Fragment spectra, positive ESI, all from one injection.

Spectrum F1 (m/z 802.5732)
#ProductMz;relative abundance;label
142.086;3;
185.164;5;C10H21N2O+
196.133;21;C11H18NO2+
213.159;16;C11H21N2O2+
214.162;2;
227.175;3;
326.243;100;
327.247;17;
328.248;2;
439.327;47;
440.331;10;
552.412;17;
553.414;6;
665.494;5;
What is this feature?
Tentative composition C43H76N7O7+. Estimated probability 0.70. Retention time: 455 s.

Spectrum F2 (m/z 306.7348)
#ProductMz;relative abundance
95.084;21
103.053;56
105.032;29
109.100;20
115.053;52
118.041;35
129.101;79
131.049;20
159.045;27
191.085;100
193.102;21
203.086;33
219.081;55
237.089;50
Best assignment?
No formula scored well. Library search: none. Retention time: 441 s.

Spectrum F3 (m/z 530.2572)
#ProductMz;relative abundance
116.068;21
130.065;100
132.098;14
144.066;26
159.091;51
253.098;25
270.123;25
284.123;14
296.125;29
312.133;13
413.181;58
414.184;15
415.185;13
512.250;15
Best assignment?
Neutral losses: H2O to 512.250. By mass alone: 116.068 C5H10NO2+. No formula scored well. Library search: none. Retention time: 447 s.

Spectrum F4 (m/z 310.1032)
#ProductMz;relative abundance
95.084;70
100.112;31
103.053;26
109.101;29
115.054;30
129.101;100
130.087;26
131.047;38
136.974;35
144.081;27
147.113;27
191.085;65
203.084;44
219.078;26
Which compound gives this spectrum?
By mass alone: 109.101 C8H13+, 100.112 C6H14N+. Tentative formulas, best first: C10H20N3O6S+ (score 0.10, explains 95%). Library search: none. Retention time: 444 s.

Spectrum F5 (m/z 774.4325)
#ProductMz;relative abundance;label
130.064;33;C9H8N+
144.065;11;C6H10NO3+
159.092;44;C10H11N2+
253.097;10;
270.124;19;
296.124;25;
312.134;23;
330.145;11;
413.182;100;
414.185;23;
431.192;30;
512.250;60;
513.253;18;
530.260;18;C26H36N5O7+
Identity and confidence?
Likely formula C38H59N7O10 ([M+H]+, ion C38H60N7O10+). Estimated probability 0.80. Retention time: 445 s.

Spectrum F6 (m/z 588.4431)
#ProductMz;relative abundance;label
100.111;98;C6H14N+
114.090;7;C6H12NO+
142.085;11;C7H12NO2+
199.180;14;C11H23N2O+
210.148;12;C12H20NO2+
213.159;10;C11H21N2O2+
224.164;7;C13H22NO2+
227.175;23;C12H23N2O2+
340.259;100;
341.262;20;
354.275;48;
355.278;9;
467.358;36;
468.362;9;
Identity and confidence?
Tentatively CNC(C(=O)N(C)C(C(=O)N(C)C(C(=O)N(C)C(CC(C)C)C(=O)NCCc1ccccc1)C(C)C)C(C)C)C(C)C or a related isomer (C33H57N5O4, [M+H]+). Likely class: Carboxylic acids and derivatives. Estimated probability 0.51. Retention time: 470 s.

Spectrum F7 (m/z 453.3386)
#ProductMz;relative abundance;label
100.111;50;C6H14N+
114.091;11;C6H12NO+
129.102;61;
151.086;11;C8H11N2O+
185.164;24;C10H21N2O+
210.148;100;C12H20NO2+
211.153;17;
213.160;49;C11H21N2O2+
227.176;9;
326.243;80;
327.246;17;
340.259;12;
376.688;9;
453.343;43;precursor
What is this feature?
Tentative composition C24H45N4O4+. Estimated probability 0.55. Retention time: 463 s.

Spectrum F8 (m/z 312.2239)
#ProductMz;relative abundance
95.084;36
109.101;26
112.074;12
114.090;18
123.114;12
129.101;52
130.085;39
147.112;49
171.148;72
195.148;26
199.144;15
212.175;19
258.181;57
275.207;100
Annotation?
No formula scored well. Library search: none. Retention time: 467 s.

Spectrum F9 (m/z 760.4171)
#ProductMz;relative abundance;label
130.064;41;C9H8N+
144.064;16;C6H10NO3+
159.091;27;C10H11N2+
270.122;15;C15H16N3O2+
296.124;31;
312.136;35;
413.181;100;
414.187;29;
431.189;26;
432.198;18;
512.249;95;
513.251;25;
530.260;22;C26H36N5O7+
531.265;20;
Best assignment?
Likely formula C37H57N7O10 ([M+H]+, ion C37H58N7O10+). Estimated probability 0.81. Retention time: 432 s.

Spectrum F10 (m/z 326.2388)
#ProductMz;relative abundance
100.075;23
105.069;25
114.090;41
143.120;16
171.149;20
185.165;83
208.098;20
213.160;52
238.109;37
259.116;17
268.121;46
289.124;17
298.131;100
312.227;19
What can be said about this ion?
No formula scored well. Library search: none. Retention time: 462 s.

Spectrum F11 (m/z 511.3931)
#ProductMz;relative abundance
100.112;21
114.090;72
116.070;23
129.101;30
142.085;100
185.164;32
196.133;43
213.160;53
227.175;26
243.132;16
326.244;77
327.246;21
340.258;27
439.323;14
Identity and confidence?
By mass alone: 116.070 C5H10NO2+, 100.112 C6H14N+. No formula scored well. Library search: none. Retention time: 426 s.

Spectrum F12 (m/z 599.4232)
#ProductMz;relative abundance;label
114.090;2;
142.085;2;
185.165;15;C10H21N2O+
196.134;10;C11H18NO2+
213.160;21;C11H21N2O2+
214.163;3;
227.174;2;
257.196;1;
326.243;100;
327.247;18;
328.249;2;
439.328;26;
440.329;6;
441.336;2;
What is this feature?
Tentatively Rhabdopeptide I, CNC(C(=O)NC(C(=O)N(C)C(C(=O)N(C)C(C(=O)NCCc1c[nH]c2ccccc12)C(C)C)C(C)C)C(C)C)C(C)C or a related isomer (C33H54N6O4, [M+H]+). Estimated probability 0.53. Retention time: 430 s.
Possible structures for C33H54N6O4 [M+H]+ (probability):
  0.53 Rhabdopeptide I, CNC(C(=O)NC(C(=O)N(C)C(C(=O)N(C)C(C(=O)NCCc1c[nH]c2ccccc12)C(C)C)C(C)C)C(C)C)C(C)C
  0.03 CC(C)C(N)C(=O)N(C)C(C(=O)N(C)C(C(=O)N(C)C(C(=O)NCCc1c[nH]c2ccccc12)C(C)C)C(C)C)C(C)C (in silico)
  0.44 none of these

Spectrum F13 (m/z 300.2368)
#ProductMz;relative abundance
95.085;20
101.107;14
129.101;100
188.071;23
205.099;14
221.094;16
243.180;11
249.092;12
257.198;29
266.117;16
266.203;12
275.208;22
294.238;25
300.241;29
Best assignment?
By mass alone: 101.107 C5H13N2+. No formula scored well. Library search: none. Retention time: 439 s.

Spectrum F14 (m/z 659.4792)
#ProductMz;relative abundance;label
114.090;3;
142.085;9;C7H12NO2+
171.149;13;C9H19N2O+
196.133;11;C11H18NO2+
199.144;14;C10H19N2O2+
213.159;3;
227.175;4;
312.228;100;
313.231;16;
314.233;2;
425.311;44;
426.315;10;
538.395;9;
539.398;3;
Best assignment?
Tentatively Rhabdopeptide L, CNC(C(=O)NC(C(=O)NC(C(=O)N(C)C(C(=O)N(C)C(C(=O)NCCc1ccccc1)C(C)C)C(C)C)C(C)C)C(C)C)C(C)C or a related isomer (C36H62N6O5, [M+H]+). Estimated probability 0.52. Retention time: 468 s.
Possible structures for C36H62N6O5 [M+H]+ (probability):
  0.08 CC(C)C(N)C(=O)NC(C(=O)N(C)C(C(=O)N(C)C(C(=O)N(C)C(C(=O)NCCc1ccccc1)C(C)C)C(C)C)C(C)C)C(C)C (in silico)
  0.05 Rhabdopeptide L, CNC(C(=O)NC(C(=O)NC(C(=O)N(C)C(C(=O)N(C)C(C(=O)NCCc1ccccc1)C(C)C)C(C)C)C(C)C)C(C)C)C(C)C
  0.87 none of these

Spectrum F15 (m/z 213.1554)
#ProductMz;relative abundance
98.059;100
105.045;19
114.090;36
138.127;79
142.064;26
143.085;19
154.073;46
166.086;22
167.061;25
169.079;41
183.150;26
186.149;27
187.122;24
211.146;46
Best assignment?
No formula scored well. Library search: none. Retention time: 449 s.

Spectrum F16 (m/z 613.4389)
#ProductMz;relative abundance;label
100.111;9;C6H14N+
156.102;4;C8H14NO2+
185.165;16;C10H21N2O+
199.180;4;
210.149;14;C12H20NO2+
213.160;27;C11H21N2O2+
227.175;8;C12H23N2O2+
275.208;9;
326.244;100;
327.247;15;
340.260;41;
341.264;9;
453.344;31;
454.347;8;
What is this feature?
Tentatively CNC(C(=O)N(C)C(C(=O)N(C)C(C(=O)N(C)C(C(=O)NCCc1c[nH]c2ccccc12)C(C)C)C(C)C)C(C)C)C(C)C or a related isomer (C34H56N6O4, [M+H]+). Estimated probability 0.51. Retention time: 450 s.

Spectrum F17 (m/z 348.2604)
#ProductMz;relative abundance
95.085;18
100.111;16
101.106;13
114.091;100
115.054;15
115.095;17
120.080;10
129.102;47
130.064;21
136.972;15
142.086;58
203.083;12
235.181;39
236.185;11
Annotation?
By mass alone: 101.106 C5H13N2+, 100.111 C6H14N+. Tentative formulas, best first: C20H34N3O2+ (score 0.16, explains 87%). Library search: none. Retention time: 436 s.

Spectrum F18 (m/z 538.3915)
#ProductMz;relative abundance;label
114.090;41;C6H12NO+
116.070;7;C5H10NO2+
142.085;100;C7H12NO2+
171.150;11;C9H19N2O+
196.134;27;C11H18NO2+
199.144;7;C10H19N2O2+
199.180;9;C11H23N2O+
213.158;12;C11H21N2O2+
227.175;15;C12H23N2O2+
312.229;34;C16H30N3O3+
313.231;7;
425.312;32;
426.315;8;
538.393;33;precursor
Best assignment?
Tentative composition C28H52N5O5+. Estimated probability 0.61. Retention time: 468 s.

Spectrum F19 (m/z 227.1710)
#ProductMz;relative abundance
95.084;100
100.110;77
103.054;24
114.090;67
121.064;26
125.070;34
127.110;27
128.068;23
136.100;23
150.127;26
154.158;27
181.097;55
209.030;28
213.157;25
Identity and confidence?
Tentative composition C12H23N2O2+. The call may need more than this one scan. Much of the strong signal is not assigned to this ion. Retention time: 459 s.

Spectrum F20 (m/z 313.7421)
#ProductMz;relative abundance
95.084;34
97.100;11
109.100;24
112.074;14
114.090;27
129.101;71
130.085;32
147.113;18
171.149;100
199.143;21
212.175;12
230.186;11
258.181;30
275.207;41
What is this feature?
By mass alone: 97.100 C7H13+. No formula scored well. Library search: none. Retention time: 465 s.

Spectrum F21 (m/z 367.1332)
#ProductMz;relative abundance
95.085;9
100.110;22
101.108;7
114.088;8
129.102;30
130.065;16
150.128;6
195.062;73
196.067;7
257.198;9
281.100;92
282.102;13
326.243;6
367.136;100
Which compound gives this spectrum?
By mass alone: 150.128 C10H16N+, 101.108 C5H13N2+, 100.110 C6H14N+. No formula scored well. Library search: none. Retention time: 454 s.

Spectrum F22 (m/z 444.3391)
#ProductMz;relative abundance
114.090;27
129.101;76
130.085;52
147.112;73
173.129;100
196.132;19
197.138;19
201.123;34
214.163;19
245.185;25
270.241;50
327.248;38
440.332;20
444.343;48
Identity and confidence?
Tentative formulas, best first: C23H46N3O5+ (score 0.16, explains 88%). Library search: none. Retention time: 440 s.

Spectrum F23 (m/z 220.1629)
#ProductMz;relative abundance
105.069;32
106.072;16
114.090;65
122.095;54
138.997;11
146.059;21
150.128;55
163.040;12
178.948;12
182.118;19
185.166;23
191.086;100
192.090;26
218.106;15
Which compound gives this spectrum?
No formula scored well. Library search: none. Retention time: 435 s.

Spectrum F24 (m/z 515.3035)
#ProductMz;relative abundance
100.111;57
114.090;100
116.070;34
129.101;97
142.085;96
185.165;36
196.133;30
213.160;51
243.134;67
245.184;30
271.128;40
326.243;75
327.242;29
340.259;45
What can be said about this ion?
By mass alone: 116.070 C5H10NO2+, 100.111 C6H14N+. No formula scored well. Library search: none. Retention time: 426 s.

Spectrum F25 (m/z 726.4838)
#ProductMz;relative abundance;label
114.090;2;
142.085;7;C7H12NO2+
185.164;9;C10H21N2O+
196.132;21;C11H18NO2+
197.137;2;
213.159;18;C11H21N2O2+
227.175;4;
326.244;100;
327.247;18;
439.327;40;
440.331;10;
552.412;25;
553.412;9;
554.419;2;
Which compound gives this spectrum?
Likely formula C39H63N7O6 ([M+H]+, ion C39H64N7O6+). Estimated probability 0.81. Retention time: 439 s.
Possible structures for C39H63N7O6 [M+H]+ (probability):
  0.15 CNC(C(=O)NC(C(=O)N(C)C(C(=O)N(C)C(C(=O)N(C)C(C(=O)NCC(=O)c1c[nH]c2ccccc12)C(C)C)C(C)C)C(C)C)C(C)C)C(C)C (in silico)
  0.03 CC(C)C(N)C(=O)N(C)C(C(=O)N(C)C(C(=O)N(C)C(C(=O)N(C)C(C(=O)NCC(=O)c1c[nH]c2ccccc12)C(C)C)C(C)C)C(C)C)C(C)C (in silico)
  0.82 none of these

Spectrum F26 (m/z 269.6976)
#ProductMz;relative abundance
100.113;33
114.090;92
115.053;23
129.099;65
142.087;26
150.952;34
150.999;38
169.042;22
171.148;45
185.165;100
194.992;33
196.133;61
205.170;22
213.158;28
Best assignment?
No formula scored well. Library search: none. Retention time: 469 s.

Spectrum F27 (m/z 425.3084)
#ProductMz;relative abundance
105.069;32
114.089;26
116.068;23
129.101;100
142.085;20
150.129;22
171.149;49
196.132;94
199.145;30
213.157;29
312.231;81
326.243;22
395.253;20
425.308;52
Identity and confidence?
No formula scored well. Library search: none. Retention time: 430 s.

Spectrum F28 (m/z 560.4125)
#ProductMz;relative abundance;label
114.090;4;
142.086;5;C7H12NO2+
185.165;20;C10H21N2O+
186.168;2;
196.133;11;C11H18NO2+
213.159;30;C11H21N2O2+
214.163;4;
227.175;2;
235.180;2;
326.244;100;
327.247;20;
328.249;2;
439.327;27;
440.330;7;
What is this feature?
Tentatively CNC(C(=O)NC(C(=O)N(C)C(C(=O)N(C)C(C(=O)NCCc1ccccc1)C(C)C)C(C)C)C(C)C)C(C)C or a related isomer (C31H53N5O4, [M+H]+). Estimated probability 0.55. Retention time: 434 s.
Possible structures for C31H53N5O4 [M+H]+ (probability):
  0.55 CNC(C(=O)NC(C(=O)N(C)C(C(=O)N(C)C(C(=O)NCCc1ccccc1)C(C)C)C(C)C)C(C)C)C(C)C
  0.04 CC(C)C(N)C(=O)N(C)C(C(=O)N(C)C(C(=O)N(C)C(C(=O)NCCc1ccccc1)C(C)C)C(C)C)C(C)C (in silico)
  0.41 none of these

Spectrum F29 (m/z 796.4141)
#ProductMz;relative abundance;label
159.092;2;C10H11N2+
413.182;6;
414.185;2;
431.192;2;
512.249;4;
513.252;2;
530.261;2;
570.253;4;
637.330;2;
639.310;3;
683.336;14;
684.340;5;
752.393;3;
796.417;100;precursor
Which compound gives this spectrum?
Likely formula C38H59N7O10 ([M+Na]+, ion C38H59N7NaO10+). Another ion of the same compound would help confirm this. Estimated probability 0.75. Retention time: 446 s.

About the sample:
Species: Photorhabdus or Xenorhabdus
Mass spectrometer: impact
Preparation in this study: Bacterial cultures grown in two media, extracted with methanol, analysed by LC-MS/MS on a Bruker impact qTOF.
Material: bacterial culture extract
Extract: methanol
Method: Bruker impact qTOF LC-MS/MS
Dataset: PhotoXeno Thai screen
Tags: Thailand, Bacteria, Xenorhabdus, Photorhabdus
